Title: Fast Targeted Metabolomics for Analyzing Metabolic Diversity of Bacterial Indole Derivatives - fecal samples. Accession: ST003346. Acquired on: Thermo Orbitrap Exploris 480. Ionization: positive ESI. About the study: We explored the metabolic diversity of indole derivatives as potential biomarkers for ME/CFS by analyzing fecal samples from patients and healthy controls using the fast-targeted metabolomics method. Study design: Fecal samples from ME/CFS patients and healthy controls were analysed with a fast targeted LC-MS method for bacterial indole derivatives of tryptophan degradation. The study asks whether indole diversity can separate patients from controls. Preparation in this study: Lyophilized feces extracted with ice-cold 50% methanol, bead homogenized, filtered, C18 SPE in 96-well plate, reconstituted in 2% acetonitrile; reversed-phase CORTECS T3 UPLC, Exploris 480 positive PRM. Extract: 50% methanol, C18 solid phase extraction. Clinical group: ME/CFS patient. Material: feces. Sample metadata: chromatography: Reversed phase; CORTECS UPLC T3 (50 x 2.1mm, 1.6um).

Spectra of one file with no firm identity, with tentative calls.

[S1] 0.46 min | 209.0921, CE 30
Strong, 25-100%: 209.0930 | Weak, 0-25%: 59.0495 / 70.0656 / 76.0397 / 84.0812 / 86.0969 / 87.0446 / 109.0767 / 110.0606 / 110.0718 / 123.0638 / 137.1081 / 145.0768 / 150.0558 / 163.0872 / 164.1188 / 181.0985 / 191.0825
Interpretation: C10H13N2O3+; most likely C10H12N2O3 as [M+H]+. No structure assigned. Estimated probability 0.83.
Peak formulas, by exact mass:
- 59.0495 C3H7O+ (C7H6N2O2 lost)
- 70.0656 C4H8N+ (C6H5NO3 lost)
- 76.0397 C2H6NO2+ (C8H7NO lost)
- 84.0812 C5H10N+ (C5H3NO3 lost)
- 87.0446 C4H7O2+ (C6H6N2O lost)
- 109.0767 C6H9N2+ (C4H4O3 lost)
- 110.0606 C6H8NO+ (C4H5NO2 lost)
- 137.1081 C8H13N2+ (C2O3 lost)
- 145.0768 C9H9N2+ (CH2O2 + H2O lost)
- 150.0558 C8H8NO2+ (C2H5NO lost)
- 163.0872 C9H11N2O+ (CH2O2 lost)
- 181.0985 C9H13N2O2+ (CO lost)
- 191.0825 C10H11N2O2+ (H2O lost)
- 209.0930 C10H13N2O3+ precursor

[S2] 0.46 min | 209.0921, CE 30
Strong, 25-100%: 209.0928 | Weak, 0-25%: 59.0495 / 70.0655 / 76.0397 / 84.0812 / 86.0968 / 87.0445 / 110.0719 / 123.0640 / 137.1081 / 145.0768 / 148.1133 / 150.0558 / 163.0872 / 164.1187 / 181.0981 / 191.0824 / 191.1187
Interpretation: C10H13N2O3+; most likely C10H12N2O3 as [M+H]+. No structure assigned. Estimated probability 0.83.
Peak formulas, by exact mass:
- 59.0495 C3H7O+ (C7H6N2O2 lost)
- 70.0655 C4H8N+ (C6H5NO3 lost)
- 76.0397 C2H6NO2+ (C8H7NO lost)
- 84.0812 C5H10N+ (C5H3NO3 lost)
- 87.0445 C4H7O2+ (C6H6N2O lost)
- 137.1081 C8H13N2+ (C2O3 lost)
- 145.0768 C9H9N2+ (CH2O2 + H2O lost)
- 150.0558 C8H8NO2+ (C2H5NO lost)
- 163.0872 C9H11N2O+ (CH2O2 lost)
- 181.0981 C9H13N2O2+ (CO lost)
- 191.0824 C10H11N2O2+ (H2O lost)
- 209.0928 C10H13N2O3+ precursor

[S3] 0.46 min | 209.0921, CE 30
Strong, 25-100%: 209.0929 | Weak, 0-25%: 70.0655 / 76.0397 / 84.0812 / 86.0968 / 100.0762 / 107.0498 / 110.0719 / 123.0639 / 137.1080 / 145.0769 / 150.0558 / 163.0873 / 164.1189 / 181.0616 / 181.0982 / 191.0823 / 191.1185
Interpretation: C10H13N2O3+; most likely C10H12N2O3 as [M+H]+. No structure assigned. Estimated probability 0.83.
Peak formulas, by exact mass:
- 70.0655 C4H8N+ (C6H5NO3 lost)
- 76.0397 C2H6NO2+ (C8H7NO lost)
- 84.0812 C5H10N+ (C5H3NO3 lost)
- 100.0762 C5H10NO+ (C5H3NO2 lost)
- 107.0498 C7H7O+ (C3H6N2O2 lost)
- 137.1080 C8H13N2+ (C2O3 lost)
- 145.0769 C9H9N2+ (CH2O2 + H2O lost)
- 150.0558 C8H8NO2+ (C2H5NO lost)
- 163.0873 C9H11N2O+ (CH2O2 lost)
- 181.0616 C8H9N2O3+ (C2H4 lost)
- 181.0982 C9H13N2O2+ (CO lost)
- 191.0823 C10H11N2O2+ (H2O lost)
- 209.0929 C10H13N2O3+ precursor

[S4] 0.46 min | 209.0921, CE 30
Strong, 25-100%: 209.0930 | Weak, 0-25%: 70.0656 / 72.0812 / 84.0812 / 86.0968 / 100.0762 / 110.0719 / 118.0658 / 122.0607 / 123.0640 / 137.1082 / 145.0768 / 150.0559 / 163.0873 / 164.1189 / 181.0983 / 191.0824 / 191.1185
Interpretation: C10H13N2O3+; most likely C10H12N2O3 as [M+H]+. No structure assigned. Estimated probability 0.82.
Peak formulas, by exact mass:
- 70.0656 C4H8N+ (C6H5NO3 lost)
- 72.0812 C4H10N+ (C6H3NO3 lost)
- 84.0812 C5H10N+ (C5H3NO3 lost)
- 100.0762 C5H10NO+ (C5H3NO2 lost)
- 118.0658 C8H8N+ (C2H5NO3 lost)
- 122.0607 C7H8NO+ (C3H5NO2 lost)
- 137.1082 C8H13N2+ (C2O3 lost)
- 145.0768 C9H9N2+ (CH2O2 + H2O lost)
- 150.0559 C8H8NO2+ (C2H5NO lost)
- 163.0873 C9H11N2O+ (CH2O2 lost)
- 181.0983 C9H13N2O2+ (CO lost)
- 191.0824 C10H11N2O2+ (H2O lost)
- 209.0930 C10H13N2O3+ precursor

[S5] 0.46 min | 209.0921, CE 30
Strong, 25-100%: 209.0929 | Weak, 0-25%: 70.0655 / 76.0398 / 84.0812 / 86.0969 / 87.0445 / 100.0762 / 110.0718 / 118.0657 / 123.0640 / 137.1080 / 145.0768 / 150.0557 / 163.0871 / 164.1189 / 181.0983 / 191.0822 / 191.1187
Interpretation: C10H13N2O3+; most likely C10H12N2O3 as [M+H]+. No structure assigned. Estimated probability 0.80.
Peak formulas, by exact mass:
- 70.0655 C4H8N+ (C6H5NO3 lost)
- 76.0398 C2H6NO2+ (C8H7NO lost)
- 84.0812 C5H10N+ (C5H3NO3 lost)
- 87.0445 C4H7O2+ (C6H6N2O lost)
- 100.0762 C5H10NO+ (C5H3NO2 lost)
- 118.0657 C8H8N+ (C2H5NO3 lost)
- 137.1080 C8H13N2+ (C2O3 lost)
- 145.0768 C9H9N2+ (CH2O2 + H2O lost)
- 150.0557 C8H8NO2+ (C2H5NO lost)
- 163.0871 C9H11N2O+ (CH2O2 lost)
- 181.0983 C9H13N2O2+ (CO lost)
- 191.0822 C10H11N2O2+ (H2O lost)
- 209.0929 C10H13N2O3+ precursor

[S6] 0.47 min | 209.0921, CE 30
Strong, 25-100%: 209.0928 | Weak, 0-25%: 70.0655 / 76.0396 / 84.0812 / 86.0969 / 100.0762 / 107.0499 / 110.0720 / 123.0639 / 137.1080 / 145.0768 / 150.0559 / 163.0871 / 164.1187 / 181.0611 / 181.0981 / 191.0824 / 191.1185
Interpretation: C10H13N2O3+; most likely C10H12N2O3 as [M+H]+. No structure assigned. Estimated probability 0.80.
Peak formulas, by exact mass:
- 70.0655 C4H8N+ (C6H5NO3 lost)
- 76.0396 C2H6NO2+ (C8H7NO lost)
- 84.0812 C5H10N+ (C5H3NO3 lost)
- 100.0762 C5H10NO+ (C5H3NO2 lost)
- 107.0499 C7H7O+ (C3H6N2O2 lost)
- 137.1080 C8H13N2+ (C2O3 lost)
- 145.0768 C9H9N2+ (CH2O2 + H2O lost)
- 150.0559 C8H8NO2+ (C2H5NO lost)
- 163.0871 C9H11N2O+ (CH2O2 lost)
- 181.0611 C8H9N2O3+ (C2H4 lost)
- 181.0981 C9H13N2O2+ (CO lost)
- 191.0824 C10H11N2O2+ (H2O lost)
- 209.0928 C10H13N2O3+ precursor

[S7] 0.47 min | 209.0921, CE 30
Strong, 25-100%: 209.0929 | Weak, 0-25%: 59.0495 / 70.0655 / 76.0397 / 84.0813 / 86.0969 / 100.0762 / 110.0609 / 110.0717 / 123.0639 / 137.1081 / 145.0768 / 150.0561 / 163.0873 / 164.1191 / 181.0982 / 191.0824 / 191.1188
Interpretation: C10H13N2O3+; most likely C10H12N2O3 as [M+H]+. No structure assigned. Estimated probability 0.80.
Peak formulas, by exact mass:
- 59.0495 C3H7O+ (C7H6N2O2 lost)
- 70.0655 C4H8N+ (C6H5NO3 lost)
- 76.0397 C2H6NO2+ (C8H7NO lost)
- 84.0813 C5H10N+ (C5H3NO3 lost)
- 100.0762 C5H10NO+ (C5H3NO2 lost)
- 110.0609 C6H8NO+ (C4H5NO2 lost)
- 137.1081 C8H13N2+ (C2O3 lost)
- 145.0768 C9H9N2+ (CH2O2 + H2O lost)
- 150.0561 C8H8NO2+ (C2H5NO lost)
- 163.0873 C9H11N2O+ (CH2O2 lost)
- 181.0982 C9H13N2O2+ (CO lost)
- 191.0824 C10H11N2O2+ (H2O lost)
- 209.0929 C10H13N2O3+ precursor

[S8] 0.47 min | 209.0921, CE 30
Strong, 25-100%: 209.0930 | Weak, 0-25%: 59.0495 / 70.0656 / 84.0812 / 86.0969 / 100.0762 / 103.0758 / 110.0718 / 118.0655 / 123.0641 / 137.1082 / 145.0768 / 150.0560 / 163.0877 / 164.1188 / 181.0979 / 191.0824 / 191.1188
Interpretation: C10H13N2O3+; most likely C10H12N2O3 as [M+H]+. No structure assigned. Estimated probability 0.81.
Peak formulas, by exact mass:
- 59.0495 C3H7O+ (C7H6N2O2 lost)
- 70.0656 C4H8N+ (C6H5NO3 lost)
- 84.0812 C5H10N+ (C5H3NO3 lost)
- 100.0762 C5H10NO+ (C5H3NO2 lost)
- 118.0655 C8H8N+ (C2H5NO3 lost)
- 137.1082 C8H13N2+ (C2O3 lost)
- 145.0768 C9H9N2+ (CH2O2 + H2O lost)
- 150.0560 C8H8NO2+ (C2H5NO lost)
- 163.0877 C9H11N2O+ (CH2O2 lost)
- 181.0979 C9H13N2O2+ (CO lost)
- 191.0824 C10H11N2O2+ (H2O lost)
- 209.0930 C10H13N2O3+ precursor

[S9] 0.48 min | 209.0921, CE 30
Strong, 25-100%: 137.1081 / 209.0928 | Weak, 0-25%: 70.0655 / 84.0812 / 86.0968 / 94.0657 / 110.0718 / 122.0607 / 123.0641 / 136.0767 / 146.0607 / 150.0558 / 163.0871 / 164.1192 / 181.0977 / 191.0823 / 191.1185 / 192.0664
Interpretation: Likely Kynurenine, Nc1ccccc1C(=O)CC(N)C(=O)O (C10H12N2O3, [M+H]+). Estimated probability 0.76.
Possible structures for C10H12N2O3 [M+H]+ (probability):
- Kynurenine, Nc1ccccc1C(=O)CC(N)C(=O)O 0.76
- something else 0.24
Peak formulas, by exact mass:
- 70.0655 C4H8N+ (C6H5NO3 lost)
- 84.0812 C5H10N+ (C5H3NO3 lost)
- 94.0657 C6H8N+ from *c1ccccc1N
- 122.0607 C7H8NO+ from *C(=O)c1ccccc1N
- 136.0767 C8H10NO+ from *CC(=O)c1ccccc1N
- 137.1081 C8H13N2+ (C2O3 lost)
- 146.0607 C9H8NO+ (CH5NO2 lost)
- 150.0558 C8H8NO2+ (C2H5NO lost)
- 163.0871 C9H11N2O+ (CH2O2 lost)
- 181.0977 C9H13N2O2+ (CO lost)
- 191.0823 C10H11N2O2+ (H2O lost)
- 192.0664 C10H10NO3+ (NH3 lost)
- 209.0928 C10H13N2O3+ precursor

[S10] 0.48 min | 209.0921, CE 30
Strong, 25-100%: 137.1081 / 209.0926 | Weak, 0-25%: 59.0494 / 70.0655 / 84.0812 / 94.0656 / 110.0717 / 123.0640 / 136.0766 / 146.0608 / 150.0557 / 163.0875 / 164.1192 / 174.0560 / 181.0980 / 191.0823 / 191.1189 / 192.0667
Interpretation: Likely Kynurenine, Nc1ccccc1C(=O)CC(N)C(=O)O (C10H12N2O3, [M+H]+). Estimated probability 0.76.
Possible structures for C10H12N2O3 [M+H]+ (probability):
- Kynurenine, Nc1ccccc1C(=O)CC(N)C(=O)O 0.76
- something else 0.24
Peak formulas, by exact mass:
- 59.0494 C3H7O+ (C7H6N2O2 lost)
- 70.0655 C4H8N+ (C6H5NO3 lost)
- 84.0812 C5H10N+ (C5H3NO3 lost)
- 94.0656 C6H8N+ from *c1ccccc1N
- 136.0766 C8H10NO+ from *CC(=O)c1ccccc1N
- 137.1081 C8H13N2+ (C2O3 lost)
- 146.0608 C9H8NO+ (CH5NO2 lost)
- 150.0557 C8H8NO2+ (C2H5NO lost)
- 163.0875 C9H11N2O+ (CH2O2 lost)
- 174.0560 C10H8NO2+ (H2O + NH3 lost)
- 181.0980 C9H13N2O2+ (CO lost)
- 191.0823 C10H11N2O2+ (H2O lost)
- 192.0667 C10H10NO3+ (NH3 lost)
- 209.0926 C10H13N2O3+ precursor

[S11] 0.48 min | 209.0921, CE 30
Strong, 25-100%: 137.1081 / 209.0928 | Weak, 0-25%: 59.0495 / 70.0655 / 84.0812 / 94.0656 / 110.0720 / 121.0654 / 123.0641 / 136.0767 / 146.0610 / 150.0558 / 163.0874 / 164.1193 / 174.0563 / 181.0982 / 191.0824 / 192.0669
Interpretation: Likely Kynurenine, Nc1ccccc1C(=O)CC(N)C(=O)O (C10H12N2O3, [M+H]+). Estimated probability 0.76.
Possible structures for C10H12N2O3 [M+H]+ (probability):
- Kynurenine, Nc1ccccc1C(=O)CC(N)C(=O)O 0.76
- something else 0.24
Peak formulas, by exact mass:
- 59.0495 C3H7O+ (C7H6N2O2 lost)
- 70.0655 C4H8N+ (C6H5NO3 lost)
- 84.0812 C5H10N+ (C5H3NO3 lost)
- 94.0656 C6H8N+ from *c1ccccc1N
- 121.0654 C8H9O+ (C2H4N2O2 lost)
- 136.0767 C8H10NO+ from *CC(=O)c1ccccc1N
- 137.1081 C8H13N2+ (C2O3 lost)
- 146.0610 C9H8NO+ (CH5NO2 lost)
- 150.0558 C8H8NO2+ (C2H5NO lost)
- 163.0874 C9H11N2O+ (CH2O2 lost)
- 174.0563 C10H8NO2+ (H2O + NH3 lost)
- 181.0982 C9H13N2O2+ (CO lost)
- 191.0824 C10H11N2O2+ (H2O lost)
- 192.0669 C10H10NO3+ (NH3 lost)
- 209.0928 C10H13N2O3+ precursor

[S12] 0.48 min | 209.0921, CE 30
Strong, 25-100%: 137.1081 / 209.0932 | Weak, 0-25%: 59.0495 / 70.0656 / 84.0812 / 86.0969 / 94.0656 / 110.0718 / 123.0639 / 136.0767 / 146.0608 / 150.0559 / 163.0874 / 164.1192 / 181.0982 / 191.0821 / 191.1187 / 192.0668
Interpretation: Likely Kynurenine, Nc1ccccc1C(=O)CC(N)C(=O)O (C10H12N2O3, [M+H]+). Estimated probability 0.76.
Possible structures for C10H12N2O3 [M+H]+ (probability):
- Kynurenine, Nc1ccccc1C(=O)CC(N)C(=O)O 0.76
- something else 0.24
Peak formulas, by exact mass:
- 59.0495 C3H7O+ (C7H6N2O2 lost)
- 70.0656 C4H8N+ (C6H5NO3 lost)
- 84.0812 C5H10N+ (C5H3NO3 lost)
- 94.0656 C6H8N+ from *c1ccccc1N
- 136.0767 C8H10NO+ from *CC(=O)c1ccccc1N
- 137.1081 C8H13N2+ (C2O3 lost)
- 146.0608 C9H8NO+ (CH5NO2 lost)
- 150.0559 C8H8NO2+ (C2H5NO lost)
- 163.0874 C9H11N2O+ (CH2O2 lost)
- 181.0982 C9H13N2O2+ (CO lost)
- 191.0821 C10H11N2O2+ (H2O lost)
- 192.0668 C10H10NO3+ (NH3 lost)
- 209.0932 C10H13N2O3+ precursor

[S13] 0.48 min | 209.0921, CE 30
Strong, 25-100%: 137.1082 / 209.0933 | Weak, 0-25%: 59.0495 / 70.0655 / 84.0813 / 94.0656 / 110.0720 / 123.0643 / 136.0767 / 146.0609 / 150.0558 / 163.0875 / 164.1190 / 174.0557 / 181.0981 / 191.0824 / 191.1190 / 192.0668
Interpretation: Likely Kynurenine, Nc1ccccc1C(=O)CC(N)C(=O)O (C10H12N2O3, [M+H]+). Estimated probability 0.77.
Possible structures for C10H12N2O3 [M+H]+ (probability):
- Kynurenine, Nc1ccccc1C(=O)CC(N)C(=O)O 0.77
- something else 0.23
Peak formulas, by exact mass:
- 59.0495 C3H7O+ (C7H6N2O2 lost)
- 70.0655 C4H8N+ (C6H5NO3 lost)
- 84.0813 C5H10N+ (C5H3NO3 lost)
- 94.0656 C6H8N+ from *c1ccccc1N
- 136.0767 C8H10NO+ from *CC(=O)c1ccccc1N
- 137.1082 C8H13N2+ (C2O3 lost)
- 146.0609 C9H8NO+ (CH5NO2 lost)
- 150.0558 C8H8NO2+ (C2H5NO lost)
- 163.0875 C9H11N2O+ (CH2O2 lost)
- 174.0557 C10H8NO2+ (H2O + NH3 lost)
- 181.0981 C9H13N2O2+ (CO lost)
- 191.0824 C10H11N2O2+ (H2O lost)
- 192.0668 C10H10NO3+ (NH3 lost)
- 209.0933 C10H13N2O3+ precursor

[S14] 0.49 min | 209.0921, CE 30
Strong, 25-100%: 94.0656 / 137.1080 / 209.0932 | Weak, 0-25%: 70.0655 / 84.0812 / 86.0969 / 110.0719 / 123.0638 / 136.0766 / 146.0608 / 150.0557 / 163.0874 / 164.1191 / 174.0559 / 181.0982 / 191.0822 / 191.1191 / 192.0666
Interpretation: Likely Kynurenine, Nc1ccccc1C(=O)CC(N)C(=O)O (C10H12N2O3, [M+H]+). Estimated probability 0.76.
Possible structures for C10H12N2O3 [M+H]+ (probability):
- Kynurenine, Nc1ccccc1C(=O)CC(N)C(=O)O 0.76
- something else 0.24
Peak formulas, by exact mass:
- 70.0655 C4H8N+ (C6H5NO3 lost)
- 84.0812 C5H10N+ (C5H3NO3 lost)
- 94.0656 C6H8N+ from *c1ccccc1N
- 136.0766 C8H10NO+ from *CC(=O)c1ccccc1N
- 137.1080 C8H13N2+ (C2O3 lost)
- 146.0608 C9H8NO+ (CH5NO2 lost)
- 150.0557 C8H8NO2+ (C2H5NO lost)
- 163.0874 C9H11N2O+ (CH2O2 lost)
- 174.0559 C10H8NO2+ (H2O + NH3 lost)
- 181.0982 C9H13N2O2+ (CO lost)
- 191.0822 C10H11N2O2+ (H2O lost)
- 192.0666 C10H10NO3+ (NH3 lost)
- 209.0932 C10H13N2O3+ precursor

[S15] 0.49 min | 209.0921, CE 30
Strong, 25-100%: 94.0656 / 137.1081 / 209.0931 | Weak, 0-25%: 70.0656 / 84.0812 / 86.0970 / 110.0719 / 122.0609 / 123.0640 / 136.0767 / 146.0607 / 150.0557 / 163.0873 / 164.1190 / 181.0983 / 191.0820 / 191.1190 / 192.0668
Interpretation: Likely Kynurenine, Nc1ccccc1C(=O)CC(N)C(=O)O (C10H12N2O3, [M+H]+). Estimated probability 0.76.
Possible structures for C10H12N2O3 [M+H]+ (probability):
- Kynurenine, Nc1ccccc1C(=O)CC(N)C(=O)O 0.76
- something else 0.24
Peak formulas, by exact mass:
- 70.0656 C4H8N+ (C6H5NO3 lost)
- 84.0812 C5H10N+ (C5H3NO3 lost)
- 94.0656 C6H8N+ from *c1ccccc1N
- 122.0609 C7H8NO+ from *C(=O)c1ccccc1N
- 136.0767 C8H10NO+ from *CC(=O)c1ccccc1N
- 137.1081 C8H13N2+ (C2O3 lost)
- 146.0607 C9H8NO+ (CH5NO2 lost)
- 150.0557 C8H8NO2+ (C2H5NO lost)
- 163.0873 C9H11N2O+ (CH2O2 lost)
- 181.0983 C9H13N2O2+ (CO lost)
- 191.0820 C10H11N2O2+ (H2O lost)
- 192.0668 C10H10NO3+ (NH3 lost)
- 209.0931 C10H13N2O3+ precursor
